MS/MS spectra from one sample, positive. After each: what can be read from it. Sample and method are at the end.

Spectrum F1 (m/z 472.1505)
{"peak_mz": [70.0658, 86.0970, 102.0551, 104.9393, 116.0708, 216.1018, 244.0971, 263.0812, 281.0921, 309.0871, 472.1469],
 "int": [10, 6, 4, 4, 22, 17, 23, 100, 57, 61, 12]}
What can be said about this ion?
Fragments with one fitting formula: 116.0708 C5H10NO2+, 86.0970 C5H12N+. No formula scored well. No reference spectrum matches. RT = 4.4 min

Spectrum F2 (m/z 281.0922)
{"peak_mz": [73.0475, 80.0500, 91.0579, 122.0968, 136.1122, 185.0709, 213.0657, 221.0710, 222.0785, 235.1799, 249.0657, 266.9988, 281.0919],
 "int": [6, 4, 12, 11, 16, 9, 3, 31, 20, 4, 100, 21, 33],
 "assignment": ["", "C5H6N+", "", "", "", "C11H9N2O+", "", "C14H9N2O+ (*C=CC(=O)c1nccc2c1[nH]c1ccccc12)", "C14H10N2O+•", "", "C15H9N2O2+", "", "C16H13N2O3+ (precursor)"]}
Which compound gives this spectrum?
[M+H]+ of C16H12N2O3, probably methyl (E)-4-oxo-4-(9H-pyrido[3,4-b]indol-1-yl)but-2-enoate, COC(=O)C=CC(=O)c1nccc2c1[nH]c1ccccc12. Class: Harmala alkaloids. (p = 0.71). RT = 4.4 min.
Chance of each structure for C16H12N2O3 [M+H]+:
- 0.71 methyl (E)-4-oxo-4-(9H-pyrido[3,4-b]indol-1-yl)but-2-enoate, COC(=O)C=CC(=O)c1nccc2c1[nH]c1ccccc12
- 0.29 something else

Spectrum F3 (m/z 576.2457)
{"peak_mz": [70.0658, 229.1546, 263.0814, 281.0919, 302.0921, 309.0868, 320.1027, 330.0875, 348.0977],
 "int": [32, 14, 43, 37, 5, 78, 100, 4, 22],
 "assignment": ["C4H8N+", "C11H21N2O3+", "C16H11N2O2+", "C16H13N2O3+", "C18H12N3O2+", "C17H13N2O4+", "C18H14N3O3+", "", "C19H14N3O4+"]}
Best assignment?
Ion C30H34N5O7+, likely [M+H]+ of C30H33N5O7; structure open. Class: Carboxylic acids and derivatives. (p = 0.76). RT = 4.4 min

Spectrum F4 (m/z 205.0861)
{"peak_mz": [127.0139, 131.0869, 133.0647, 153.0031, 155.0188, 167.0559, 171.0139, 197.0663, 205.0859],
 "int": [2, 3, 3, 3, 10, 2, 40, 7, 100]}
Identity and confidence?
Best ion formula, uncertain: C12H13O3+. This ion alone may not settle the call. RT = 4.5 min

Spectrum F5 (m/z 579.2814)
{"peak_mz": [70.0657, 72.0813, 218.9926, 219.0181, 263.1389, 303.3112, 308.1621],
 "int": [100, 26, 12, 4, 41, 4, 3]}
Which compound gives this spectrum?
Fragments with one fitting formula: 72.0813 C4H10N+, 70.0657 C4H8N+. No formula scored well. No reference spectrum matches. RT = 4.5 min

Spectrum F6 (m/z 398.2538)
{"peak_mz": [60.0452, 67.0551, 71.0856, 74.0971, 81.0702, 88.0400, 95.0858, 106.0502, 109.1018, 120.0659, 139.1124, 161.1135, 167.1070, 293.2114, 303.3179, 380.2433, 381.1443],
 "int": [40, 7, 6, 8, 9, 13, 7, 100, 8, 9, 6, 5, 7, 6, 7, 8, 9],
 "assignment": ["C2H6NO+", "C5H7+", "C5H11+", "C4H12N+", "C6H9+", "C3H6NO2+", "C7H11+", "C3H8NO3+", "C8H13+", "C4H10NO3+", "C9H15O+", "", "C10H15O2+", "C18H29O3+", "", "C21H34NO5+", ""]}
What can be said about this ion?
Ion C21H36NO6+, likely [M+H]+ of C21H35NO6; structure open. (p = 0.86). RT = 4.5 min

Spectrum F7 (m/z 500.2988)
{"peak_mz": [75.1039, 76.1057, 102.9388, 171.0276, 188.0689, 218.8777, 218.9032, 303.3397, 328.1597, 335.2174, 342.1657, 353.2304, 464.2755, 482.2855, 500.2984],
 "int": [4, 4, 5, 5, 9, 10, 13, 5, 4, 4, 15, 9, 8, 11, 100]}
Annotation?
Ion formula C27H43NNaO6+; adduct and structure open. This scan alone may not settle the call. RT = 4.5 min

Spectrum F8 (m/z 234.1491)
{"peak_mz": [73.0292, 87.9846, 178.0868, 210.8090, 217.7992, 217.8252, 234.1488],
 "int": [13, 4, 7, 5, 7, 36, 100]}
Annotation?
Best ion formula, uncertain: C14H20NO2+. RT = 4.5 min

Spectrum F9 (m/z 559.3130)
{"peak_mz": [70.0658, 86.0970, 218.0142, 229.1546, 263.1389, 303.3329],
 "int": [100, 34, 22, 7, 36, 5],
 "assignment": ["C4H8N+", "C5H12N+", "", "C11H21N2O3+", "C14H19N2O3+", ""]}
Best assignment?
Best ion formula, uncertain: C29H43N4O7+. (p = 0.67). RT = 4.5 min

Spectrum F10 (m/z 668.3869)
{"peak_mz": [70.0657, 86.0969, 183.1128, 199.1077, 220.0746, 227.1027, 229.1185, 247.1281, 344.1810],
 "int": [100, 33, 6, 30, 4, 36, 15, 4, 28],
 "assignment": ["C4H8N+", "C5H12N+", "C9H15N2O2+", "C9H15N2O3+", "", "C10H15N2O4+", "C10H17N2O4+", "", ""]}
Which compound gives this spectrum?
Best ion formula, uncertain: C32H54N5O10+. (p = 0.66). RT = 4.6 min

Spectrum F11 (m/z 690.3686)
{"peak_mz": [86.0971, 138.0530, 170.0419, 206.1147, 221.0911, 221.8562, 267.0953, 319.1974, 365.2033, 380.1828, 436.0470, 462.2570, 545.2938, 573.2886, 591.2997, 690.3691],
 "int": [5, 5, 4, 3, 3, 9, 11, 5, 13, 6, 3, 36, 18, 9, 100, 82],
 "assignment": ["C5H12N+", "C5H9NNaO2+", "", "", "", "", "C10H16N2NaO5+", "C13H27N4O5+", "C14H29N4O7+", "C18H26N3O6+", "", "", "", "", "C27H44N4NaO9+", "C32H53N5NaO10+ (precursor)"]}
Annotation?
Ion C32H53N5NaO10+, likely [M+Na]+ of C32H53N5O10; structure open. Class: Carboxylic acids and derivatives. (p = 0.86). RT = 4.6 min

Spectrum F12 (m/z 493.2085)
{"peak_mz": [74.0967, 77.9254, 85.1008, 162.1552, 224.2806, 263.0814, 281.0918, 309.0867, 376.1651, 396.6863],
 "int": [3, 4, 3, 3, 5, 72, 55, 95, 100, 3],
 "assignment": ["", "", "", "", "", "C16H11N2O2+", "C16H13N2O3+", "C17H13N2O4+", "", ""]}
Best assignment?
Ion C26H29N4O6+, likely [M+H]+ of C26H28N4O6; structure open. (p = 0.97). RT = 4.6 min

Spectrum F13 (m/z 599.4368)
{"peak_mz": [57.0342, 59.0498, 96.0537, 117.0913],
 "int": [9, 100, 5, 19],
 "assignment": ["C3H5O+", "C3H7O+", "", "C6H13O2+"]}
Annotation?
Likely PPG (10), CC(O)COC(C)COC(C)COC(C)COC(C)COC(C)COC(C)COC(C)COC(C)COC(C)CO or a close isomer (C30H62O11, [M+H]+). Class: Organooxygen compounds. (p = 0.84). RT = 4.6 min.
Chance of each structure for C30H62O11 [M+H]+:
- 0.45 PPG (10), CC(O)COC(C)COC(C)COC(C)COC(C)COC(C)COC(C)COC(C)COC(C)COC(C)CO
- 0.11 CC(O)COC(C)COC(C)COC(C)COC(C)COCC(C)OCC(C)OCC(C)OCC(C)OCC(C)O
- 0.44 something else

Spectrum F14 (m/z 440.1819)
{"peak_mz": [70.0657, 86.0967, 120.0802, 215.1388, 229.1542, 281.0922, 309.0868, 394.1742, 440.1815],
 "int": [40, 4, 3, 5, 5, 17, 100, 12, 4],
 "assignment": ["C4H8N+", "", "", "C10H19N2O3+", "", "C16H13N2O3+", "C17H13N2O4+", "", "C23H26N3O6+ (precursor)"]}
Best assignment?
Best ion formula, uncertain: C23H26N3O6+. (p = 0.66). RT = 4.6 min

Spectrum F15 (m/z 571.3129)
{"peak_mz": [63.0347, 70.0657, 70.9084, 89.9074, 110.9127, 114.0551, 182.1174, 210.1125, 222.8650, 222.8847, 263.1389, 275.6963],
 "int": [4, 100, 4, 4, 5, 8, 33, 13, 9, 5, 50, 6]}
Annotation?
Fragments with one fitting formula: 114.0551 C5H8NO2+, 70.0657 C4H8N+. Formula candidates: C30H43N4O7+ (score 0.17, explains 64%). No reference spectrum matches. RT = 4.7 min

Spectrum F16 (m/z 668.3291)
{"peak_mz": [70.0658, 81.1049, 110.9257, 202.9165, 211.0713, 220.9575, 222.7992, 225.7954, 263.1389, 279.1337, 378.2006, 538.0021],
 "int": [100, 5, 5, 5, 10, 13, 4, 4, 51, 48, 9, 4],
 "assignment": ["C4H8N+", "", "", "", "C9H11N2O4+", "", "", "", "C14H19N2O3+", "C14H19N2O4+", "", ""]}
What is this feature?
Ion C34H46N5O9+, likely [M+H]+ of C34H45N5O9; structure open. (p = 0.75). RT = 4.7 min

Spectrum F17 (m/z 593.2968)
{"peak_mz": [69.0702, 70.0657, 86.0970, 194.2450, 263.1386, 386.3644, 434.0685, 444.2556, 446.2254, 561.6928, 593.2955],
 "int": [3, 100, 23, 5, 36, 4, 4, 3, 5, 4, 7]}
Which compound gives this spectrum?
Fragments with one fitting formula: 86.0970 C5H12N+, 70.0657 C4H8N+. No formula scored well. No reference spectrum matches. RT = 4.7 min

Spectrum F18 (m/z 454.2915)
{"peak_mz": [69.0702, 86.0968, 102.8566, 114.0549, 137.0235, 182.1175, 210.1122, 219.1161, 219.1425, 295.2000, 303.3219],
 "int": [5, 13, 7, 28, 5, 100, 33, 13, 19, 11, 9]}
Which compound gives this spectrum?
Fragments with one fitting formula: 114.0549 C5H8NO2+, 86.0968 C5H12N+, 69.0702 C5H9+. No formula scored well. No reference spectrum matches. RT = 4.7 min

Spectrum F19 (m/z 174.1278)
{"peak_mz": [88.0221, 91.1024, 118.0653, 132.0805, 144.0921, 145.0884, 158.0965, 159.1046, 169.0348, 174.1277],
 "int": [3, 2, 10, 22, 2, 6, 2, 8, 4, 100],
 "assignment": ["", "", "C8H8N+", "C9H10N+", "", "C10H11N+•", "C11H12N+", "C11H13N+•", "", "C12H16N+ (precursor)"]}
Which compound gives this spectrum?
[M+H]+ of C12H15N; best candidate, uncertain: 2,2,4-Trimethyl-1,2-dihydroquinoline, CC1=CC(C)(C)Nc2ccccc21. (p = 0.66). RT = 4.8 min.
Chance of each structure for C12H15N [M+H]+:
- 0.66 2,2,4-Trimethyl-1,2-dihydroquinoline, CC1=CC(C)(C)Nc2ccccc21
- 0.34 something else

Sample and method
The study covers: Botrytis cinerea, Bacillus subtilis
Mass spectrometer: Q Exactive HF
Sample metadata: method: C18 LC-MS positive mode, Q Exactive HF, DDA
Project: Botrytis-Bacillus - Interaction
